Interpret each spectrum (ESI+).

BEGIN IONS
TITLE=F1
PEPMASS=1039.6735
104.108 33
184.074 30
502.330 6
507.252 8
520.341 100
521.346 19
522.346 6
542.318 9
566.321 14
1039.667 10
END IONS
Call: Tentative composition C52H101N2O14P2+. Much of the strong signal is not assigned to this ion. Retention 6.9 min.

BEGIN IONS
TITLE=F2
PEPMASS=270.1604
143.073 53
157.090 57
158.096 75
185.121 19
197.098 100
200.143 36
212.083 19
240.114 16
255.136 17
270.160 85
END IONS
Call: Small ions: 158.096 C11H12N+. No confident formula. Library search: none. Retention 5.3 min.

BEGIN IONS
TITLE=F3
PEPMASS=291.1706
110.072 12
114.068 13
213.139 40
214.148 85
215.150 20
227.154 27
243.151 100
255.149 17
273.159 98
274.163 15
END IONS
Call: Neutral losses: 2 H2O to 255.149, CH2O2 + H2O to 227.154. Tentative composition C16H23N2O3+. Another ion of the same compound would help confirm this. Retention 3.7 min.

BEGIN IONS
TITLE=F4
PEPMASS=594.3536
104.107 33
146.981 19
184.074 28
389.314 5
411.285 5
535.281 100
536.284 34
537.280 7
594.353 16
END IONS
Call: Neutral losses: C3H9N to 535.281. Probably LPC 22:4, C30H54NO7P, as [M+Na]+. Retention 7.3 min.

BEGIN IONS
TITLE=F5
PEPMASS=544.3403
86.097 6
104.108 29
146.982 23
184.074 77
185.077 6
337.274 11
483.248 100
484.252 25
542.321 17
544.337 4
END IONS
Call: The ion is C28H51NO7P+. Much of the strong signal is not assigned to this ion. Retention 6.8 min.

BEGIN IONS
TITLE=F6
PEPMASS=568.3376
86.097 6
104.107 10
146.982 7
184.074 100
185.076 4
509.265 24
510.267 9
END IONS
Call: Neutral losses: C3H9N to 509.265. Probably LPC 22:6, C30H50NO7P, as [M+H]+. Retention 7.1 min.

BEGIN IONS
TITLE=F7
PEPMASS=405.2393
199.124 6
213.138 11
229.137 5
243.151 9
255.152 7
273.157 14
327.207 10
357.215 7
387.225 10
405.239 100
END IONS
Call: Tentative composition C22H33N2O5+. Retention 4.6 min.

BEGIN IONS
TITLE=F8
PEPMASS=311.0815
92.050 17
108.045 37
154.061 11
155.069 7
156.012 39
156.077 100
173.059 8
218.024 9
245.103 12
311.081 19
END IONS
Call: [M+H]+ of C12H14N4O4S, probably Sulfadimethoxine, COc1cc(NS(=O)(=O)c2ccc(N)cc2)nc(OC)n1. Class: Benzene and substituted derivatives. Retention 4.5 min.
Chance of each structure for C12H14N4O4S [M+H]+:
Sulfadimethoxine, COc1cc(NS(=O)(=O)c2ccc(N)cc2)nc(OC)n1 (79%)
sulphamoprine, COc1cc(OC)nc(NS(=O)(=O)c2ccc(N)cc2)n1 (9%)
Sulfadoxine, COc1ncnc(NS(=O)(=O)c2ccc(N)cc2)c1OC (5%)
something else (7%)

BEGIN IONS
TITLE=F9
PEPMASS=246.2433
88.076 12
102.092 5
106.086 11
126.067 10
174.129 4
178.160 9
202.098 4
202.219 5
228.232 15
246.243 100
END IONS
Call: The ion is C14H32NO2+. Retention 5.1 min.

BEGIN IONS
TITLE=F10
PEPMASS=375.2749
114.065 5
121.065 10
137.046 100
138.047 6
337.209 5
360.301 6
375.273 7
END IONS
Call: Small ions: 137.046 C5H5N4O+, 121.065 C8H9O+. No confident formula. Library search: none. Retention 7.4 min.

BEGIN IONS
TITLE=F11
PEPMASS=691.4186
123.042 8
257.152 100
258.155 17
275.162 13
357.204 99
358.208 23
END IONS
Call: Tentative composition C40H60NaO8+. Retention 7.2 min.

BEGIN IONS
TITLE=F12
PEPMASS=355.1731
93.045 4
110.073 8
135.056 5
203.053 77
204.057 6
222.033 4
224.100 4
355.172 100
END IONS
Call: Tentative composition C16H28NaO7+. Retention 3.8 min.
Chance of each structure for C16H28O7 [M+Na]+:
CC(C)C1(OC2OC(CO)C(O)C(O)C2O)CC=C(CO)CC1 (16%)
p-Menth-1-ene-4,6-diol 4-glucoside, CC1=CCC(OC2OC(CO)C(O)C(O)C2O)(C(C)C)CC1O (5%)
7-Hydroxyterpineol 8-glucoside, CC(C)(OC1OC(CO)C(O)C(O)C1O)C1CC=C(CO)CC1 (3%)
something else (76%)

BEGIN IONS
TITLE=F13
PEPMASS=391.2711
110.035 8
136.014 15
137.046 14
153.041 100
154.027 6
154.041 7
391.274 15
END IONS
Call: Small ions: 110.035 C4H4N3O+. Tentative formulas, best first: C21H35N4O3+ 0.68. If right, neutral C21H34N4O3, [M+H]+. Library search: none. Retention 7.4 min.

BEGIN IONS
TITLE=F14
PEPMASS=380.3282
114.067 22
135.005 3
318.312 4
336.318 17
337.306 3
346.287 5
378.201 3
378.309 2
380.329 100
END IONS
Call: The ion is C22H42N3O2+. A better scan would help confirm this. Retention 7.5 min.

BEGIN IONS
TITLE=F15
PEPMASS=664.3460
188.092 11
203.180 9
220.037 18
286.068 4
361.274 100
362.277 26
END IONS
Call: C31H55NO12P+; most likely C31H54NO12P as [M+H]+. No structure assigned. Retention 6.6 min.
Chance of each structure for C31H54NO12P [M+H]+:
CCCCCC=CCC=CCC=CCC=CCCCC(=O)OC(CO)COP(=O)(O)OCCNCC1(O)OCC(O)C(O)C1O (in silico) (15%)
CCCCCC=CCC=CCC=CCC=CCCCC(=O)OCC(O)COP(=O)(O)OCCNCC1(O)OCC(O)C(O)C1O (in silico) (6%)
something else (79%)

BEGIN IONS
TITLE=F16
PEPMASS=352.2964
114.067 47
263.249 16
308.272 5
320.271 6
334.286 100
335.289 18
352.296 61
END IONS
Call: Neutral losses: H2O to 334.286. C20H38N3O2+; most likely C20H37N3O2 as [M+H]+. No structure assigned. Retention 7.0 min.

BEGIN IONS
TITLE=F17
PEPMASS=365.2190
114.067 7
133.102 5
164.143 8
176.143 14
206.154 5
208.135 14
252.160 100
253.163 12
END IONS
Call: Small ions: 133.102 C10H13+. Tentative formulas, best first: C18H29N4O4+ 0.16. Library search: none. Retention 4.5 min.

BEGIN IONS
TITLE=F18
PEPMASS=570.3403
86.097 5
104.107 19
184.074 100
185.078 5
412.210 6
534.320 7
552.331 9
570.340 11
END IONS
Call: A weak lead: LPC 18:1;O3, C26H52NO10P, [M+H]+. Retention 4.6 min.

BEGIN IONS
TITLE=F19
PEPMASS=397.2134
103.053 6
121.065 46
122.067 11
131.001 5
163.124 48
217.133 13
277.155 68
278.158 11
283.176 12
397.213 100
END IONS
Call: Small ions: 163.124 C10H15N2+, 121.065 C8H9O+. No confident formula. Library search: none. Retention 4.6 min.

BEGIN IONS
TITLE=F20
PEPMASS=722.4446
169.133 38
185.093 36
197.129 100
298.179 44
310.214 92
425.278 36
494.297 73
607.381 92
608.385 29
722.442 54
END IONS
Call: C35H60N7O9+; most likely C35H59N7O9 as [M+H]+. No structure assigned. Class: Polypeptides. Retention 4.4 min.

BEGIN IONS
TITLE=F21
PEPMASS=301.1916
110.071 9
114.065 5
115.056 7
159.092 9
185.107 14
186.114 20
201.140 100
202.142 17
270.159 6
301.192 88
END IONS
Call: Small ions: 159.092 C10H11N2+, 110.071 C5H8N3+. No confident formula. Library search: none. Retention 4.7 min.

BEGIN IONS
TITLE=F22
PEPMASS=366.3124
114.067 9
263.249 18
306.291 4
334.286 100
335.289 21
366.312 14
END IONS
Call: Neutral losses: CH4O to 334.286. C21H40N3O2+; most likely C21H39N3O2 as [M+H]+. No structure assigned. Retention 7.5 min.

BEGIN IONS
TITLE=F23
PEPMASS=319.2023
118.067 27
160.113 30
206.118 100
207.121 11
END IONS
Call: C18H27N2O3+; most likely C18H26N2O3 as [M+H]+. No structure assigned. Class: Carboxylic acids and derivatives. Retention 5.2 min.
Chance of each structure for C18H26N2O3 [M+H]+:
CC(C)CC1NC(C)(C)N(C(Cc2ccccc2)C(=O)O)C1=O (in silico) (10%)
something else (90%)

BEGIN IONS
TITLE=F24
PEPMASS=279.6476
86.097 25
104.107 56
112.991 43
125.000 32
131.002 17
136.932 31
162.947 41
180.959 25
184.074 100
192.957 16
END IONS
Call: Likely inorganic or metal-containing ion. A better scan would help confirm this. Retention 6.9 min.

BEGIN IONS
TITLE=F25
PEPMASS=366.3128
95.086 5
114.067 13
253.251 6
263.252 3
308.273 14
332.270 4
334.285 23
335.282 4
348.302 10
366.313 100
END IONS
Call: Neutral losses: H2O to 348.302. Tentative composition C21H40N3O2+. Retention 7.4 min.

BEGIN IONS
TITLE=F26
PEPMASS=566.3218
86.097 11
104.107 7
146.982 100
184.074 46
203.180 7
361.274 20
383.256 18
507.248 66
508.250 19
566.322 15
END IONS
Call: Neutral losses: C3H9N to 507.248. C28H50NNaO7P+; most likely C28H50NO7P as [M+Na]+. No structure assigned. Class: Glycerophospholipids. Retention 6.8 min.

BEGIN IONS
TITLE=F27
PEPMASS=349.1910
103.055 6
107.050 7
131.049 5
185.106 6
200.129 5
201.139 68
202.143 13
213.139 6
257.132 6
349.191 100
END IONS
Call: Tentative composition C22H25N2O2+. Retention 5.1 min.

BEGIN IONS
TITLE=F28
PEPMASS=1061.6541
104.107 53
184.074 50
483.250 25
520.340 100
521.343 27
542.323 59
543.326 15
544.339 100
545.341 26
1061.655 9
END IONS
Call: Tentative composition C52H100N2NaO14P2+. Much of the strong signal is not assigned to this ion. Retention 6.9 min.

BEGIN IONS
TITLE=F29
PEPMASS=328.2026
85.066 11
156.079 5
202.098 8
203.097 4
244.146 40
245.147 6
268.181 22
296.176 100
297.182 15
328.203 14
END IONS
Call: Neutral losses: CH4O to 296.176, C2H4O2 to 268.181. Tentative composition C19H26N3O2+. Retention 5.4 min.

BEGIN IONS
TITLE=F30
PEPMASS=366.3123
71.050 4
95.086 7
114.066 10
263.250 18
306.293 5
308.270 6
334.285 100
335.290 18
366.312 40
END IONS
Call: Neutral losses: CH4O to 334.285. C21H40N3O2+; most likely C21H39N3O2 as [M+H]+. No structure assigned. Retention 7.4 min.

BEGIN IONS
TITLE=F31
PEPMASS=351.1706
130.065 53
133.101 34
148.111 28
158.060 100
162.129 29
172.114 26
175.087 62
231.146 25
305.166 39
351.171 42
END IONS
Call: Neutral losses: CH2O2 to 305.166. C21H23N2O3+; most likely C21H22N2O3 as [M+H]+. No structure assigned. Retention 4.7 min.

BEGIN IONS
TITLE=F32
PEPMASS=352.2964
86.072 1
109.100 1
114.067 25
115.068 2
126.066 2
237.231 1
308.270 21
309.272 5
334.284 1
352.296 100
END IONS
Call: Tentative composition C20H38N3O2+. Retention 6.8 min.

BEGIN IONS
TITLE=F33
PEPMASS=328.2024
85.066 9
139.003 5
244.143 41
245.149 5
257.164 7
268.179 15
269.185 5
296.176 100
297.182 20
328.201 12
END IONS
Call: Neutral losses: CH4O to 296.176. Small ions: 85.066 C5H9O+. No confident formula. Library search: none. Retention 5.5 min.

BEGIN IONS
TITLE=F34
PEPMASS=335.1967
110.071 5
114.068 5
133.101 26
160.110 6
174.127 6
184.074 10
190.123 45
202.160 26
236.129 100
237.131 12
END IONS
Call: Small ions: 133.101 C10H13+. Tentative formulas, best first: C18H27N2O4+ 0.86. If right, neutral C18H26N2O4, [M+H]+. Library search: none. Retention 4.8 min.

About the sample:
Source given for the study: food metagenome
Acquired on: maXis
Extract: ethanol
Material: food and beverage
Method: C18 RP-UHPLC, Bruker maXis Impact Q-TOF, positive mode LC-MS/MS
Title: Global Foodomics dataset 3500
Accession: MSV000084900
